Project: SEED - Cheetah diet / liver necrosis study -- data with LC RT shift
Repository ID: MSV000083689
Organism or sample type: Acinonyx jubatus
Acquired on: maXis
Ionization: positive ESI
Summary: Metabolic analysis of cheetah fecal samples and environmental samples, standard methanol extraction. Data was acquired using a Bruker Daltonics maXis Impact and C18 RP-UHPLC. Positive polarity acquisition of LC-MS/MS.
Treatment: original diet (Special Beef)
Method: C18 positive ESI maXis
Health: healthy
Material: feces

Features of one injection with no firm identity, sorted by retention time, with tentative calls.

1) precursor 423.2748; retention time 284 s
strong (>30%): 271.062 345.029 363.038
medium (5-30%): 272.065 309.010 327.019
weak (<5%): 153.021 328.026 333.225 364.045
Composition C24H39O6+; not identified further. This scan alone may not settle the call. Some main peaks are unassigned, so the spectrum may be mixed.

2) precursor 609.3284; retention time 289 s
strong (>30%): 180.103 [C10H14NO2+] 303.171 [C17H23N2O3+]
medium (5-30%): 181.108 182.083 [C9H12NO3+] 287.141 [C16H19N2O3+] 301.156 [C17H21N2O3+] 302.160 304.178 317.150 484.245 [C26H34N3O6+]
C33H45N4O7+; most likely C33H44N4O7 as [M+H]+. No structure assigned. Class: Tetrapyrroles and derivatives. Confidence 0.85.
Ranked candidates for C33H44N4O7 [M+H]+: 0.30 CCC1=C(C)C(Cc2[nH]c(Cc3[nH]c(CC4NC(=O)C(C)=C4CCO)c(C)c3CCC(=O)O)c(CCC(=O)O)c2C)NC1=O; 0.04 CC=C1C(=O)NC(Cc2[nH]c(Cc3[nH]c(=CC4NC(=O)C(C)C4CC)c(=CO)c3CCC(=O)O)c(CCC(=O)O)c2C)C1C; 0.04 CCC1C(=O)NC(Cc2[nH]c(Cc3[nH]c(C=C4NC(=O)C(C)C4CC)c(C)c3CCC(=O)O)c(CCC(=O)O)c2C)C1=CO; 0.62 something else

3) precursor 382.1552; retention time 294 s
strong (>30%): 182.050 194.051 250.114 [C11H16N5S+]
medium (5-30%): 165.025 183.050 [C9H11O2S+] 251.116 379.246 382.153 [C16H24N5O4S+ (precursor)]
weak (<5%): 123.077 196.048
Likely CSc1nc(NCC=C(C)C)c2ncn(C3OC(CO)C(O)C3O)c2n1 (C16H23N5O4S, [M+H]+). Class: Purine nucleosides. Confidence 0.77.
Ranked candidates for C16H23N5O4S [M+H]+: 0.77 CSc1nc(NCC=C(C)C)c2ncn(C3OC(CO)C(O)C3O)c2n1; 0.23 something else

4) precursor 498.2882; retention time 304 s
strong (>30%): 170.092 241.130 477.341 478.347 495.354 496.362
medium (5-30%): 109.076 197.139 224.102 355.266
Ion formula probably C26H44NO6S+. Some main peaks are unassigned, so the spectrum may be mixed.

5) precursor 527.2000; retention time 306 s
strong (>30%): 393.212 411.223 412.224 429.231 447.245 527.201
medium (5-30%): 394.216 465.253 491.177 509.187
Candidate ion formulas, none certain: C25H37O8P2+ 0.49. Mass differences fit SO3 to 447.245.

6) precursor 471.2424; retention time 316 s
strong (>30%): 309.259 [C23H33+] 310.263 337.254 355.264
medium (5-30%): 145.102 [C11H13+] 199.150 [C15H19+] 215.181 [C16H23+] 245.155 [C16H21O2+] 319.243 356.267
C24H39O7S+; most likely C24H38O7S as [M+H]+. No structure assigned. Class: Steroids and steroid derivatives. Confidence 0.85.
Ranked candidates for C24H38O7S [M+H]+: 0.13 CC(CCC(=O)O)C1CCC2C3CCC4CC(OS(=O)(=O)O)CCC4(C)C3CC(=O)C12C (in silico); 0.87 something else

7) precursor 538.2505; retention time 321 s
strong (>30%): 538.252 [C30H34F2N3O4+ (precursor)]
medium (5-30%): 502.233 [C30H30F2N3O2+ (loss of 2 H2O)] 520.243 [C30H32F2N3O3+ (loss of H2O)] 521.245
weak (<5%): 483.264 486.260 503.233 522.246 535.327 535.362
Ion formula probably C30H34F2N3O4+. This scan alone may not settle the call. Confidence 0.63.
Ranked candidates for C30H33F2N3O4 [M+H]+: 0.12 CC(C)(O)c1ccc(CN2CCC(c3ccc4ncc(C5CCC(=O)NC5=O)cc4c3F)C(C)(O)C2)cc1F; 0.03 Cc1cccc(C(F)F)c1Oc1ccc(C(C)(C)O)cc1-c1cn(C)c(=O)c2[nH]c(C(=O)NC(C)(C)C)cc12; 0.85 something else

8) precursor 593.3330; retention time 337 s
strong (>30%): 180.103 [C10H14NO2+] 303.171 [C17H23N2O3+]
medium (5-30%): 124.076 [C7H10NO+] 181.106 304.174 343.166 344.173 468.249 [C26H34N3O5+]
weak (<5%): 164.071 469.252
[M+H]+ of C33H44N4O6; best candidate, uncertain: Urobilinogen, CCC1=C(C)C(Cc2[nH]c(Cc3[nH]c(CC4NC(=O)C(C)=C4CC)c(C)c3CCC(=O)O)c(CCC(=O)O)c2C)NC1=O. Class: Tetrapyrroles and derivatives. Confidence 0.69.
Ranked candidates for C33H44N4O6 [M+H]+: 0.69 Urobilinogen, CCC1=C(C)C(Cc2[nH]c(Cc3[nH]c(CC4NC(=O)C(C)=C4CC)c(C)c3CCC(=O)O)c(CCC(=O)O)c2C)NC1=O; 0.06 CCC1=C(C)C(Cc2[nH]c(Cc3[nH]c(CC4NC(=O)C(CC)=C4C)c(C)c3CCC(=O)O)c(CCC(=O)O)c2C)NC1=O; 0.25 something else

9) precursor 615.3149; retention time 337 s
strong (>30%): 202.085 313.153 325.153 615.314 [C33H44N4NaO6+ (precursor)]
medium (5-30%): 146.057 314.157 326.156 490.231 [C26H33N3NaO5+]
weak (<5%): 203.089 529.211 [C27H30N4NaO6+ (loss of C6H14)]
[M+Na]+ of C33H44N4O6; best candidate, uncertain: Urobilinogen, CCC1=C(C)C(Cc2[nH]c(Cc3[nH]c(CC4NC(=O)C(C)=C4CC)c(C)c3CCC(=O)O)c(CCC(=O)O)c2C)NC1=O. Class: Tetrapyrroles and derivatives. Confidence 0.55.
Ranked candidates for C33H44N4O6 [M+Na]+: 0.55 Urobilinogen, CCC1=C(C)C(Cc2[nH]c(Cc3[nH]c(CC4NC(=O)C(C)=C4CC)c(C)c3CCC(=O)O)c(CCC(=O)O)c2C)NC1=O; 0.16 CCC1=C(C)C(Cc2[nH]c(Cc3[nH]c(CC4NC(=O)C(CC)=C4C)c(C)c3CCC(=O)O)c(CCC(=O)O)c2C)NC1=O; 0.29 something else

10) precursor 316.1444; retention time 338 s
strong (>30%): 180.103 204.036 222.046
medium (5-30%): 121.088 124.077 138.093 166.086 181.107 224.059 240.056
Probably not a sample metabolite as such: calcium adduct ion, CaC13H26NO5+. Confidence 0.51.

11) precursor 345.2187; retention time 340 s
strong (>30%): 146.061 [C9H8NO+] 180.104 [C10H14NO2+] 284.202 [C19H26NO+ (loss of CH3NO2)] 285.198 [C18H25N2O+ (loss of C2H4O2)]
medium (5-30%): 147.056 [C8H7N2O+] 161.073 [C9H9N2O+] 184.076 [C12H10NO+] 206.069 219.078 [C11H11N2O3+] 345.219 [C20H29N2O3+ (precursor)]
C20H29N2O3+; most likely C20H28N2O3 as [M+H]+. No structure assigned. This scan alone may not settle the call. Confidence 0.80.

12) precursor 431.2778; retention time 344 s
strong (>30%): 413.266 [C24H38NaO4+ (loss of H2O)] 431.276 [C24H40NaO5+ (precursor)]
medium (5-30%): 137.044 414.272 429.264
weak (<5%): 199.150 [C15H19+] 355.264 367.296 385.275 [C23H38NaO3+ (loss of CH2O2)] 415.275
Tentatively cholic acid, CC(CCC(=O)O)C1CCC2C3C(O)CC4CC(O)CCC4(C)C3CC(O)C12C or a related isomer (C24H40O5, [M+Na]+). Class: Steroids and steroid derivatives. Confidence 0.64.
Ranked candidates for C24H40O5 [M+Na]+: 0.22 cholic acid, CC(CCC(=O)O)C1CCC2C3C(O)CC4CC(O)CCC4(C)C3CC(O)C12C; 0.13 3a,7a,14a-(OH)3-5b-cholanic acid, CC(CCC(=O)O)C1CCC2(O)C3C(O)CC4CC(O)CCC4(C)C3CCC12C; 0.09 avicholic acid, CC(CCC(=O)O)C1C(O)CC2C3C(O)CC4CC(O)CCC4(C)C3CCC21C; 0.09 beta-Phocaecholate, CC(CC(O)C(=O)O)C1CCC2C3C(O)CC4CC(O)CCC4(C)C3CCC12C; 0.08 3alpha,12alpha,16alpha-Trihydroxy-5beta-cholan-24-oic Acid, CC(CCC(=O)O)C1C(O)CC2C3CCC4CC(O)CCC4(C)C3CC(O)C21C; 0.39 something else

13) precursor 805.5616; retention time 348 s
strong (>30%): 413.268 414.272 414.298
medium (5-30%): 411.252 [C24H36NaO4+] 415.288 416.291
weak (<5%): 412.253 414.214 432.317
C48H78NaO8+; most likely C48H78O8 as [M+Na]+. No structure assigned. This ion alone may not settle the call. Confidence 0.74.

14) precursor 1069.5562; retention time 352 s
strong (>30%): 423.363 [C30H47O+] 424.367
medium (5-30%): 127.040 [C6H7O3+] 145.050 [C6H9O4+] 217.197 [C16H25+] 405.352 [C30H45+] 406.356 567.408 581.385 599.394 [C36H55O7+]
Likely Soyasaponin bg, CC1=C(O)C(=O)CC(OC2CC(C)(C)CC3C4=CCC5C6(C)CCC(OC7OC(C(=O)O)C(O)C(O)C7OC7OC(CO)C(O)C(O)C7OC7OC(C)C(O)C(O)C7O)C(C)(CO)C6CCC5(C)C4(C)CCC23C)O1 or a close isomer (C54H84O21, [M+H]+). Confidence 0.72.
Ranked candidates for C54H84O21 [M+H]+: 0.72 Soyasaponin bg, CC1=C(O)C(=O)CC(OC2CC(C)(C)CC3C4=CCC5C6(C)CCC(OC7OC(C(=O)O)C(O)C(O)C7OC7OC(CO)C(O)C(O)C7OC7OC(C)C(O)C(O)C7O)C(C)(CO)C6CCC5(C)C4(C)CCC23C)O1; 0.28 something else

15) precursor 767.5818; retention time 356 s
strong (>30%): 357.280 [C24H37O2+]
medium (5-30%): 339.269 [C24H35O+] 358.284 375.291 [C24H39O3+]
weak (<5%): 135.117 161.134 261.188 321.258 340.272 359.287
Tentatively CC(CCC(=O)OC1CCC2(C)C(CCC3C2CC(O)C2(C)C(C(C)CCC(=O)O)CCC32)C1)C1CCC2C3CCC4CC(O)CCC4(C)C3CC(O)C12C or a related isomer (C48H78O7, [M+H]+). Class: Steroids and steroid derivatives. Confidence 0.52.
Ranked candidates for C48H78O7 [M+H]+: 0.12 CC(CCC(=O)OC1CCC2(C)C(C1)CC(O)C1C2CCC2(C)C(C(C)CCC(=O)O)CCC12)C1CCC2C3C(O)CC4CC(O)CCC4(C)C3CCC12C; 0.08 CC(CCC(=O)OC1CCC2(C)C(CCC3C2CC(O)C2(C)C(C(C)CCC(=O)O)CCC32)C1)C1CCC2C3CCC4CC(O)CCC4(C)C3CC(O)C12C; 0.03 CC(CCC(=O)O)C1CCC2C3C(O)CC4CC(OC(=O)CCC(C)C5CCC6C7CCC8CC(O)CCC8(C)C7CC(O)C56C)CCC4(C)C3CCC12C; 0.03 CC(CCC(=O)OC1CCC2(C)C(C1)CC(O)C1C2CCC2(C)C(C(C)CCC(=O)O)CCC12)C1CCC2C3CC(O)C4CC(O)CCC4(C)C3CCC12C; 0.03 CC(CCC(=O)OC1CC2CC(O)CCC2(C)C2CCC3(C)C(C(C)CCC(=O)O)CCC3C12)C1CCC2C3C(O)CC4CC(O)CCC4(C)C3CCC12C; 0.71 something else
